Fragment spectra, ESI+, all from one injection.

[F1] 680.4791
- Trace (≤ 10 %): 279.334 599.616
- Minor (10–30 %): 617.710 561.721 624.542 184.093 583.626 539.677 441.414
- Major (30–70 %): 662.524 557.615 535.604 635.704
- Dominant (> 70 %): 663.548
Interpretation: Tentative composition C42H67NO4P+. Another ion of the same compound would help confirm this. Some main peaks are unassigned, so the spectrum may be mixed. Eluted at 3450 s.

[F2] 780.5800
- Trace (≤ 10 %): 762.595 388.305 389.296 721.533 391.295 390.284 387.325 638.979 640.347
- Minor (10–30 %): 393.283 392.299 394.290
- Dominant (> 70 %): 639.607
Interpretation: Tentative composition C45H81NO7P+. The selected precursor is its M+2 isotope peak. Estimated probability 0.63. Eluted at 3478 s.

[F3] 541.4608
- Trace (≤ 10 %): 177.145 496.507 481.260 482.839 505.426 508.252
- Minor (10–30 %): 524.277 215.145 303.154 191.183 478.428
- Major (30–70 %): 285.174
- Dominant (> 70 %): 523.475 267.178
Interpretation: Composition C36H61O3+; not identified further. This scan alone may not settle the call. Some main peaks are unassigned, so the spectrum may be mixed. Eluted at 3478 s.

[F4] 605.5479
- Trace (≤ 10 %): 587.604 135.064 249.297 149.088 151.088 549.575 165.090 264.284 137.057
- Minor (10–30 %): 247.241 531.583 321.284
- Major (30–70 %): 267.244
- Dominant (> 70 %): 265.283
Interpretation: Composition C39H73O4+; not identified further. This scan alone may not settle the call. Eluted at 3495 s.

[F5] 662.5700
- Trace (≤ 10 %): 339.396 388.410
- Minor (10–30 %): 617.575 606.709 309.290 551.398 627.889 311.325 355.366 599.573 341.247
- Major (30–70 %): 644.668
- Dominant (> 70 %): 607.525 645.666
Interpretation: Tentative composition C41H76NO5+. This scan alone may not settle the call. Some main peaks are unassigned, so the spectrum may be mixed. Eluted at 3467 s.

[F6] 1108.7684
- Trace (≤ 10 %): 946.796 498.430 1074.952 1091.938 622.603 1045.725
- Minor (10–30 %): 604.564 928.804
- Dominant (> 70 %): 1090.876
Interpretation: Tentative composition C58H110NO18+. This scan alone may not settle the call. Some main peaks are unassigned, so the spectrum may be mixed. Eluted at 3487 s.

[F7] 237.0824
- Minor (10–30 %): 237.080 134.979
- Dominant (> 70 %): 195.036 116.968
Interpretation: Probably not a sample metabolite as such: calcium adduct ion, CaC8H21O3S+. Estimated probability 0.93. Eluted at 3467 s.

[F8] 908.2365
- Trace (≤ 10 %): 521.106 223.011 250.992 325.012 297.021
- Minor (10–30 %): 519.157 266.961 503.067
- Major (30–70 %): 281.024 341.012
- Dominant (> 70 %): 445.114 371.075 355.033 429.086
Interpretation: Likely siloxane background ion. This scan alone may not settle the call. Estimated probability 0.93. Eluted at 3489 s.

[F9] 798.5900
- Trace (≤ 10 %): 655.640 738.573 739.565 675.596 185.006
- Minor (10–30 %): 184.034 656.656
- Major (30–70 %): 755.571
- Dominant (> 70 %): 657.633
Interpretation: Tentative composition C45H83NO8P+. The selected precursor is its M+2 isotope peak. Eluted at 3471 s.

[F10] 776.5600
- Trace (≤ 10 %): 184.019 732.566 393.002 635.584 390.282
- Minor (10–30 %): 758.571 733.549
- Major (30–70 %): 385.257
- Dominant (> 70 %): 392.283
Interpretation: Tentative composition C45H79NO7P+. This scan alone may not settle the call. Estimated probability 0.84. Eluted at 3501 s.
Peak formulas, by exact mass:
  m/z 732.566 C44H79NO5P+ (loss of CO2)

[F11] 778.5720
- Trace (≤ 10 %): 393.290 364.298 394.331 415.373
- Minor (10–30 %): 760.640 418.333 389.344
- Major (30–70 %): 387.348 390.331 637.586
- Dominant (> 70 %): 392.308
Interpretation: Tentative composition C45H81NO7P+. This scan alone may not settle the call. Estimated probability 0.90. Eluted at 3459 s.
Peak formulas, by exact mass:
  m/z 418.333 C26H44NO3+
  m/z 387.348 C23H47O4+
  m/z 364.298 C19H43NO3P+

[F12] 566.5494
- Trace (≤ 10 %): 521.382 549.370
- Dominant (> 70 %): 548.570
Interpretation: Tentative composition C36H72NO3+. This scan alone may not settle the call. Some main peaks are unassigned, so the spectrum may be mixed. Eluted at 3462 s.

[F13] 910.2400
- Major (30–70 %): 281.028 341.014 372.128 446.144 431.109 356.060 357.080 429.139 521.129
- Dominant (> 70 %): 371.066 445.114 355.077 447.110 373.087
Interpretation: Likely siloxane background ion. This scan alone may not settle the call. Estimated probability 0.93. Eluted at 3490 s.

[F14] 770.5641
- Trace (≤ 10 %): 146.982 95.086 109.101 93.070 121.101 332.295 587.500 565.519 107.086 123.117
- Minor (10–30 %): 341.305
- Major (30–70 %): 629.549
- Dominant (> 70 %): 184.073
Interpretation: Tentative composition C43H81NO8P+. This scan alone may not settle the call. Estimated probability 0.76. Eluted at 3465 s.
Peak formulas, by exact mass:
  m/z 629.549 C41H73O4+
  m/z 341.305 C21H41O3+
  m/z 184.073 C5H15NO4P+
  m/z 109.101 C8H13+
  m/z 95.086 C7H11+

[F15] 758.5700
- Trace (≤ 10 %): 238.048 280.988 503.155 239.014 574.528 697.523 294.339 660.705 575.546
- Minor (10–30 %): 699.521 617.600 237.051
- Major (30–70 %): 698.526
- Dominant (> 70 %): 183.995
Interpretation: Tentative composition C40H82NNaO8P+. Another ion of the same compound would help confirm this. Eluted at 3482 s.

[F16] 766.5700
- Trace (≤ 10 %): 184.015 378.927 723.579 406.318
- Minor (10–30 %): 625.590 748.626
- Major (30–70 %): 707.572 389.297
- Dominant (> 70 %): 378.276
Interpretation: Tentative composition C44H81NO7P+. This scan alone may not settle the call. Estimated probability 0.72. Eluted at 3486 s.
Peak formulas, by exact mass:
  m/z 707.572 C43H80O5P+ (loss of CHNO2)
  m/z 625.590 C43H77O2+
  m/z 378.276 C19H41NO4P+
  m/z 184.015 C7H7NO3P+

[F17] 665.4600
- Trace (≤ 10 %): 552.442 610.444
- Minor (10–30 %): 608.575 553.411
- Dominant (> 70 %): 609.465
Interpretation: Tentative composition C42H64O4P+. The selected precursor is its M+2 isotope peak. Eluted at 3457 s.

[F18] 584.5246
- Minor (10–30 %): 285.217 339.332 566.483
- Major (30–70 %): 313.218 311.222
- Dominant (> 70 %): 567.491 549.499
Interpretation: Tentative composition C35H70NO5+. This scan alone may not settle the call. Eluted at 3441 s.

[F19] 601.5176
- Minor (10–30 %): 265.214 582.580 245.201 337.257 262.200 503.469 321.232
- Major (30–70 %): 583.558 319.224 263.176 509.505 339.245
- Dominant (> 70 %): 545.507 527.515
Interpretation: Tentative composition C39H69O4+. This scan alone may not settle the call. Eluted at 3498 s.

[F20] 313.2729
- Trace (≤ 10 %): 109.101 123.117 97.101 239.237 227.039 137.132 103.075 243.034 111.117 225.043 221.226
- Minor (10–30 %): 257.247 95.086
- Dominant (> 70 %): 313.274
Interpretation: Probably MG 16:0, C19H38O4, as [M+H-H2O]+. Estimated probability 0.73. Eluted at 3485 s.
Peak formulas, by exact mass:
  m/z 313.274 C19H37O3+ (precursor)
  m/z 257.247 C16H33O2+ (loss of C3H4O)
  m/z 239.237 C16H31O+ (loss of C3H6O2)
  m/z 221.226 C16H29+ (loss of C3H8O3)
  m/z 137.132 C10H17+
  m/z 123.117 C9H15+
  m/z 111.117 C8H15+
  m/z 109.101 C8H13+
  m/z 103.075 C5H11O2+
  m/z 97.101 C7H13+
  m/z 95.086 C7H11+

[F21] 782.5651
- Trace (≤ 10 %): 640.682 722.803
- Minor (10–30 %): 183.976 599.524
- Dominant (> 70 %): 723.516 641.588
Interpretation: Tentatively the lipid PC 34:1 (C42H82NO8P, [M+Na]+). Estimated probability 0.58. Eluted at 3435 s.

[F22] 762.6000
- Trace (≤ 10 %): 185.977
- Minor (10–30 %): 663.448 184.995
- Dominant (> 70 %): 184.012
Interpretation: Tentative composition C42H85NO8P+. This scan alone may not settle the call. Eluted at 3479 s.

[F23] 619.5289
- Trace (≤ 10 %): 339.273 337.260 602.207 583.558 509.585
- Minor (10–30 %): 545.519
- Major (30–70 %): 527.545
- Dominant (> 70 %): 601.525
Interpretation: Composition C39H71O5+; not identified further. This scan alone may not settle the call. Eluted at 3502 s.

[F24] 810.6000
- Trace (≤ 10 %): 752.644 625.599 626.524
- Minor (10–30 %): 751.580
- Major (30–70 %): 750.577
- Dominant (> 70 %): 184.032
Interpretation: Tentative composition C46H85NO8P+. This scan alone may not settle the call. Eluted at 3501 s.

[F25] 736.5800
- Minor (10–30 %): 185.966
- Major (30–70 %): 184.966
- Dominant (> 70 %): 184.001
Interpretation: Tentatively the lipid PC O-32:0;O (C40H82NO8P, [M+H]+). This scan alone may not settle the call. Estimated probability 0.77. Eluted at 3477 s.
Peak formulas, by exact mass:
  m/z 184.001 C3H7NO6P+

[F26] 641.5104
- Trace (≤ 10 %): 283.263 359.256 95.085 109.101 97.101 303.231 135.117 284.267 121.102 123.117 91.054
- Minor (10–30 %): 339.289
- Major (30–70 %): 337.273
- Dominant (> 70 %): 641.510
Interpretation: C39H70NaO5+; most likely C39H70O5 as [M+Na]+. No structure assigned. Estimated probability 0.90. Eluted at 3501 s.
Peak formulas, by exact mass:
  m/z 641.510 C39H70NaO5+ (precursor)
  m/z 359.256 C21H36NaO3+
  m/z 339.289 C21H39O3+
  m/z 337.273 C21H37O3+
  m/z 283.263 C18H35O2+
  m/z 135.117 C10H15+
  m/z 123.117 C9H15+
  m/z 121.102 C9H13+
  m/z 109.101 C8H13+
  m/z 97.101 C7H13+
  m/z 95.085 C7H11+
  m/z 91.054 C7H7+

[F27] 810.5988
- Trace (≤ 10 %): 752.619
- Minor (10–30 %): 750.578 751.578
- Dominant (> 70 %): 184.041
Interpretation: Tentative composition C46H85NO8P+. Some main peaks are unassigned, so the spectrum may be mixed. Eluted at 3438 s.

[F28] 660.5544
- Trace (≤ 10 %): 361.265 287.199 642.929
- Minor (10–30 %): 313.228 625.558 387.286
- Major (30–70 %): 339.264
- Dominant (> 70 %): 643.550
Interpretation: Tentative composition C41H74NO5+. This scan alone may not settle the call. Eluted at 3475 s.

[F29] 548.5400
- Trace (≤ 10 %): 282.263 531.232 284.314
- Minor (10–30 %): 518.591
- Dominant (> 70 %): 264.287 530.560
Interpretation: Composition C36H70NO2+; not identified further. This scan alone may not settle the call. Some main peaks are unassigned, so the spectrum may be mixed. Eluted at 3460 s.

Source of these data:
Species: Mus musculus
Instrument: LTQ Orbitrap Velos
Sample: material: lung; time: 2 days; method: lipidomics LC-MS/MS positive mode, LTQ Orbitrap Velos
Study: Mouse lung lipidome response to a wild type infectious clone of H7N9 Influenza virus and mutants
